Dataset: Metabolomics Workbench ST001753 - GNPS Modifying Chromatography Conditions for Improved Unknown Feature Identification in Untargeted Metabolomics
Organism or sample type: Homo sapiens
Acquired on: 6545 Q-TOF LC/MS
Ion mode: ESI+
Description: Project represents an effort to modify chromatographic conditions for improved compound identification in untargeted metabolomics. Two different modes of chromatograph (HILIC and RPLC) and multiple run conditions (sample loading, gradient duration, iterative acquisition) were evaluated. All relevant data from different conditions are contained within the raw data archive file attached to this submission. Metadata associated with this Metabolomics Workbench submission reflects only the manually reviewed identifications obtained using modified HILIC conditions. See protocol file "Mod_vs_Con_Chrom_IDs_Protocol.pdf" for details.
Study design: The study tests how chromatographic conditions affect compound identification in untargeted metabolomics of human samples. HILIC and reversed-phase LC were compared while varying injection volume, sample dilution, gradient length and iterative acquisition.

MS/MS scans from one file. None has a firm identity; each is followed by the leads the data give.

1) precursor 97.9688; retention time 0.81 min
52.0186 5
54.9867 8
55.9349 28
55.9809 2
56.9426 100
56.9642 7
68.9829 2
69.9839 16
Reads as inorganic or metal-containing ion. (p = 0.80)

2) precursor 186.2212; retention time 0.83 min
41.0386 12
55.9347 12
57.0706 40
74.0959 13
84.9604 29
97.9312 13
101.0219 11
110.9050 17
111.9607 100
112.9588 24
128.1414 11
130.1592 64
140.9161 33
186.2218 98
Composition C12H28N+; not identified further. Some main peaks are unassigned, so the spectrum may be mixed.

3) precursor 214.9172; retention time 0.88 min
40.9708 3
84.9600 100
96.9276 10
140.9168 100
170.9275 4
Reads as inorganic or metal-containing ion. (p = 0.80)

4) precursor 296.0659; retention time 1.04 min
86.0965 39 C5H12N+
96.9219 3
104.1070 100 C5H14NO+ choline
112.8948 13
120.0036 2
134.0208 4
168.9656 3
236.9910 16 C5H11KO6P+ from *CCOP(=O)([O-])OCC(O)CO
296.0651 9 C8H20KNO6P+ precursor
Likely Glycero-3-phosphocholine, C[N+](C)(C)CCOP(=O)([O-])OCC(O)CO (C8H20NO6P, [M+K]+). (p = 0.78).
Ranked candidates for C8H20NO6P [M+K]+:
Glycero-3-phosphocholine, C[N+](C)(C)CCOP(=O)([O-])OCC(O)CO: 78%
something else: 22%

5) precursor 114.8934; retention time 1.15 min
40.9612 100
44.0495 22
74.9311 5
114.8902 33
Reads as inorganic or metal-containing ion. (p = 0.65)

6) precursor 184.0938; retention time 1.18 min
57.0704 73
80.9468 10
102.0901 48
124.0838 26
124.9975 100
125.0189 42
Composition C7H15NNaO3+; not identified further. Another ion of the same compound would help confirm this. Some main peaks are unassigned, so the spectrum may be mixed.

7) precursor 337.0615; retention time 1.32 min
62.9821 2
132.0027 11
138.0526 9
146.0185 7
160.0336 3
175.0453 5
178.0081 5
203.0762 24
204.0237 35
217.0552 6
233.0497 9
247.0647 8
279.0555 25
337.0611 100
Candidate ion formulas, none certain: C9H13N4O10+, score 0.10. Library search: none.

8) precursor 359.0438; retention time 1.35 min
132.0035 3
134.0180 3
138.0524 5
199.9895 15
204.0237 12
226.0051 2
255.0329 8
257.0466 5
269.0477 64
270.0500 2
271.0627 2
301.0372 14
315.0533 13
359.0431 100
Precursor loses CO2 to 315.0533. Candidate ion formulas, none certain: C15H11N4O5S+, score 0.48. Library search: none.

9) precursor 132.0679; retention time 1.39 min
42.0343 53 C2H4N+
43.0297 5
44.0501 38 C2H6N+
45.0342 100 C2H5O+
56.0499 89 C3H6N+
58.0651 6 C3H8N+
60.0446 23 C2H6NO+
74.0604 65 C3H8NO+
86.0601 8 C4H8NO+
88.0393 3
90.0549 10 C3H8NO2+
102.0554 3
Likely formula C5H9NO3 ([M+H]+, ion C5H10NO3+). (p = 0.88)

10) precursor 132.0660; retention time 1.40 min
42.0344 61 C2H4N+
43.0296 3
44.0501 24 C2H6N+
45.0341 97 C2H5O+
56.0500 100 C3H6N+
58.0654 6 C3H8N+
60.0447 19 C2H6NO+
74.0605 69 C3H8NO+
86.0605 9 C4H8NO+
88.0394 5 C3H6NO2+
90.0549 6 C3H8NO2+
102.0545 3
Likely formula C5H9NO3 ([M+H]+, ion C5H10NO3+). This scan alone may not settle the call. (p = 0.78)

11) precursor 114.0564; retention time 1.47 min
41.0390 3
42.0345 3
44.0503 7 C2H6N+
56.0501 100 C3H6N+
58.0296 13 C2H4NO+
59.0133 11 C2H3O2+
68.0496 3
86.0604 14 C4H8NO+
Likely formula C5H7NO2 ([M+H]+, ion C5H8NO2+). (p = 0.87).
Ranked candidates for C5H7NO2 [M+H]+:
N-Methylsuccinimide, CN1C(=O)CCC1=O: 34%
2-ethylidene-1,3-oxazolidin-4-one, CC=C1NC(=O)CO1: 3%
something else: 63%

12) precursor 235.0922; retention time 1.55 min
56.0500 71 C3H6N+
60.0445 2
74.0603 6 C3H8NO+
86.0609 5
88.0405 8
99.0919 2
101.0477 2
102.0553 100 C4H8NO2+
114.0554 3
132.0659 42 C5H10NO3+
160.0605 14 C6H10NO4+
189.0872 4 C7H13N2O4+
217.0800 4 C8H13N2O5+
235.0935 3 C8H15N2O6+ precursor
[M+H]+ of C8H14N2O6; best candidate, uncertain: Ethylenediaminetriacetic acid, O=C(O)CNCCN(CC(=O)O)CC(=O)O. Class: Carboxylic acids and derivatives. (p = 0.70).
Ranked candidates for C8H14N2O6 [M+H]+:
Ethylenediaminetriacetic acid, O=C(O)CNCCN(CC(=O)O)CC(=O)O: 70%
something else: 30%

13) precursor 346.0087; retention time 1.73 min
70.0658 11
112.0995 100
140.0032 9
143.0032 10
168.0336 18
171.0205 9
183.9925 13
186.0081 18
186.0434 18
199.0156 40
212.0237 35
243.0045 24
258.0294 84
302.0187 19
Precursor loses CO2 to 302.0187. Small ions: 70.0658 C4H8N+. No formula scored well. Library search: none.

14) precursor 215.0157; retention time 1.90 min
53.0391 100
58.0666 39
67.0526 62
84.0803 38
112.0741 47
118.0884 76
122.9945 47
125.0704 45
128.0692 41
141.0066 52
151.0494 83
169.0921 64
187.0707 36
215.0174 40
No formula scored well. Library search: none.

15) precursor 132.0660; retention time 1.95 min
42.0342 69 C2H4N+
44.0501 11 C2H6N+
45.0341 100 C2H5O+
46.9874 4
56.0498 73 C3H6N+
58.0642 4
60.0444 20 C2H6NO+
62.9817 6
67.9345 12
74.0602 56 C3H8NO+
86.0602 5 C4H8NO+
90.9031 20
90.9771 7
132.0652 3 C5H10NO3+ precursor
Likely formula C5H9NO3 ([M+H]+, ion C5H10NO3+). (p = 0.90).
Ranked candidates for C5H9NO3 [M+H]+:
3-(2-hydroxyethyl)-1,3-oxazolidin-5-one, O=C1CN(CCO)CO1: 6%
2-(1,3-oxazolidin-3-yl)acetic acid, O=C(O)CN1CCOC1: 6%
something else: 88%

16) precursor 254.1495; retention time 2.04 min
43.0181 12 C2H3O+
83.0587 3
95.0608 19 C5H7N2+
99.0813 4
105.0038 3
110.0713 100 C5H8N3+
112.0866 13 C5H10N3+
156.0758 29 C6H10N3O2+
181.1328 5 C10H17N2O+
190.1344 7 C11H16N3+
193.1343 3
207.9473 2
208.1439 91 C11H18N3O+
254.1490 23 C12H20N3O3+ precursor
[M+H]+ of C12H19N3O3; probably 2-(hexanoylamino)-3-(1H-imidazol-5-yl)propanoic acid, CCCCCC(=O)NC(Cc1cnc[nH]1)C(=O)O or a near isomer. Class: Carboxylic acids and derivatives. (p = 0.77)

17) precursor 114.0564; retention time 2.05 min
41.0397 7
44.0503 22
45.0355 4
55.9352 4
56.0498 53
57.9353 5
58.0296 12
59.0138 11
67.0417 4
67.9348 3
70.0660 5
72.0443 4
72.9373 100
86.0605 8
Small ions: 86.0605 C4H8NO+, 56.0498 C3H6N+, 44.0503 C2H6N+. No formula scored well. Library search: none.

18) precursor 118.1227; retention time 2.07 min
44.0491 34 C2H6N+
45.0332 10 C2H5O+
46.0644 5 C2H8N+
55.0535 2
58.0645 62 C3H8N+
59.0724 100
72.0800 32 C4H10N+
74.0959 11 C4H12N+
90.9018 2
91.0532 14
100.1110 20 C6H14N+
118.1209 10 C6H16NO+ precursor
Likely N,N-Diethylethanolamine, CCN(CC)CCO (C6H15NO, [M+H]+). (p = 0.80).
Ranked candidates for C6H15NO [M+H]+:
N,N-Diethylethanolamine, CCN(CC)CCO: 80%
something else: 20%

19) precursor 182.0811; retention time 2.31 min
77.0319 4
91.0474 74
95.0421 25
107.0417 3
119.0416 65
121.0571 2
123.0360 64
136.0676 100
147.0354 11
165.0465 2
Composition C9H12NO3+; not identified further. Some main peaks are unassigned, so the spectrum may be mixed.

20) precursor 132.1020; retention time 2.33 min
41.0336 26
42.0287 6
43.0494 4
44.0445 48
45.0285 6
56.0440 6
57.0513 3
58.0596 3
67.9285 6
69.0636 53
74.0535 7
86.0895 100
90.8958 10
Composition C6H14NO2+; not identified further. Some main peaks are unassigned, so the spectrum may be mixed.

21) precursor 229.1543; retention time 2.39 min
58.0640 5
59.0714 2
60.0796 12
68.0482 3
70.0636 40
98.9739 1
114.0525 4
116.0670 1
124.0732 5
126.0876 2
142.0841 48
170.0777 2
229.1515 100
Small ions: 60.0796 C3H10N+, 58.0640 C3H8N+. No formula scored well. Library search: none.

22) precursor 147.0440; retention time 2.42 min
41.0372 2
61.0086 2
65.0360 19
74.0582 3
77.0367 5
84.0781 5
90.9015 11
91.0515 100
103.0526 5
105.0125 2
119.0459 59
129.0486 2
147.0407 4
Tentative composition C9H7O2+. The call may need more than this one scan. Some main peaks are unassigned, so the spectrum may be mixed.

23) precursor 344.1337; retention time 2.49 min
69.0334 9 C4H5O+
97.0281 10 C5H5O2+
127.0374 15
136.0748 38 C8H10NO+
143.0561 10
144.0644 8 C6H10NO3+
148.0751 14 C9H10NO+
165.0530 51
182.0801 50 C9H12NO3+
194.0803 21 C10H12NO3+
262.1071 11 C14H16NO4+
280.1166 54 C14H18NO5+
308.1111 100 C15H18NO6+
326.1210 57 C15H20NO7+
[M+H]+ of C15H21NO8; probably N-Fructosyl tyrosine, O=C(O)C(Cc1ccc(O)cc1)NCC1(O)OC(CO)C(O)C1O or a near isomer. (p = 0.81).
Ranked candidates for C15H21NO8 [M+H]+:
N-(1-deoxy-fructopyranos-1-yl)-tyrosine betaine, O=C(O)C(Cc1ccc(O)cc1)NCC1(O)OCC(O)C(O)C1O: 18%
N-Fructosyl tyrosine, O=C(O)C(Cc1ccc(O)cc1)NCC1(O)OC(CO)C(O)C1O: 17%
O=C(O)C(Cc1ccc(O)cc1)NCC(=O)C(O)C(O)C(O)CO: 3%
something else: 62%

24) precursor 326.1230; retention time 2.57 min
69.0338 18 C4H5O+
97.0284 16 C5H5O2+
107.0487 19 C7H7O+
123.0435 21 C7H7O2+
127.0391 16 C6H7O3+
136.0749 50 C8H10NO+
147.0426 16
148.0750 59 C9H10NO+
165.0537 73 C9H9O3+
182.0780 19
262.1073 18 C14H16NO4+
280.1166 100 C14H18NO5+
308.1098 70
326.1227 24 C15H20NO7+ precursor
[M+H-H2O]+ of C15H21NO8; probably N-Fructosyl tyrosine, O=C(O)C(Cc1ccc(O)cc1)NCC1(O)OC(CO)C(O)C1O or a near isomer. Class: Carboxylic acids and derivatives. (p = 0.71).
Ranked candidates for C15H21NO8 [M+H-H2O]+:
N-Fructosyl tyrosine, O=C(O)C(Cc1ccc(O)cc1)NCC1(O)OC(CO)C(O)C1O: 25%
N-(1-deoxy-fructopyranos-1-yl)-tyrosine betaine, O=C(O)C(Cc1ccc(O)cc1)NCC1(O)OCC(O)C(O)C1O: 12%
O=C(O)C(Cc1ccc(O)cc1)NCC(=O)C(O)C(O)C(O)CO: 8%
O=C(O)C(Cc1ccc(O)cc1)NC1(CO)OC(CO)C(O)C1O: 7%
something else: 48%

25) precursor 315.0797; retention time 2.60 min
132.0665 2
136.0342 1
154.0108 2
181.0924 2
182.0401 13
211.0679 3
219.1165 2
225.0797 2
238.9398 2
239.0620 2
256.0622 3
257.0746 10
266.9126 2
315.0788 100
Tentative composition C10H16N2NaO8+.

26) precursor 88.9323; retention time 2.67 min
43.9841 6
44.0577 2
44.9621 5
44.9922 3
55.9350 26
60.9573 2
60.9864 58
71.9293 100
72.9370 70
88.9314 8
Reads as inorganic or metal-containing ion. (p = 0.80)

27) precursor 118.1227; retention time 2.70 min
44.0503 39 C2H6N+
45.0340 30 C2H5O+
46.0650 5 C2H8N+
58.0655 77 C3H8N+
59.0734 100
62.9816 4
67.9348 4
72.0813 39 C4H10N+
72.9370 10
74.0969 20 C4H12N+
76.9334 5
90.9041 6
100.1118 33 C6H14N+
118.1221 20 C6H16NO+ precursor
Likely N,N-Diethylethanolamine, CCN(CC)CCO (C6H15NO, [M+H]+). (p = 0.80).
Ranked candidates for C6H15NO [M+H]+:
N,N-Diethylethanolamine, CCN(CC)CCO: 80%
something else: 20%

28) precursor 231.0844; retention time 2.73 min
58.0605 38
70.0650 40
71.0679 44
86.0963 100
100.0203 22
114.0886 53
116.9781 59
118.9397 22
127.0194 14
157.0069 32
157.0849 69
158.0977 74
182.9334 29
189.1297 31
Precursor loses C2H2O3 to 157.0849. Small ions: 70.0650 C4H8N+. Possible markers: 70.0650 (proline immonium). No formula scored well. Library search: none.

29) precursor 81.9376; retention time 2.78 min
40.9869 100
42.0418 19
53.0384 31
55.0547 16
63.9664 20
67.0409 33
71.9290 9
Reads as inorganic or metal-containing ion. This scan alone may not settle the call. (p = 0.78)
